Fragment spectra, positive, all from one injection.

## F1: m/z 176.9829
[134.973, 999] "CH4NaO4S+"
[116.962, 215] "CH2NaO3S+"
[176.983, 161] "precursor"
[128.951, 94]
[152.983, 87]
[148.962, 61]
[135.946, 60]
[153.937, 56]
[93.946, 55]
[106.992, 43]
Annotation: Tentative composition C3H6NaO5S+. tR 0.2 min.

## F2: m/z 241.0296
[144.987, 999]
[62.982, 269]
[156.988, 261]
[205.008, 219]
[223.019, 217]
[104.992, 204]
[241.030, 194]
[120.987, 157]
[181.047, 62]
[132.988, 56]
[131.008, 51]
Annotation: Losses from the precursor: H2O to 223.019, 2 H2O to 205.008. Tentative formulas, best first: C7H14O5PS+ (82% of fragment height). tR 0.3 min.

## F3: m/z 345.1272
[255.095, 999] "C9H16N2NaO5+"
[345.127, 832] "precursor"
[143.032, 764] "C4H8NaO4+"
[255.070, 53]
[113.021, 41] "C3H6NaO3+"
Annotation: Likely formula C12H22N2O8 ([M+Na]+, ion C12H22N2NaO8+). tR 0.3 min.
Chance of each structure for C12H22N2O8 [M+Na]+: OCC(O)C(O)C(O)C1C=NC(C(O)C(O)C(O)CO)C=N1 (0.13); other (0.87)

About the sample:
Instrument: Q Exactive
Method: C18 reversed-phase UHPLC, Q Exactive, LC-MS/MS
Run type: standard
Material: Sigma chemical standard mixture
Dataset: ONR - Primary - Standards
Repository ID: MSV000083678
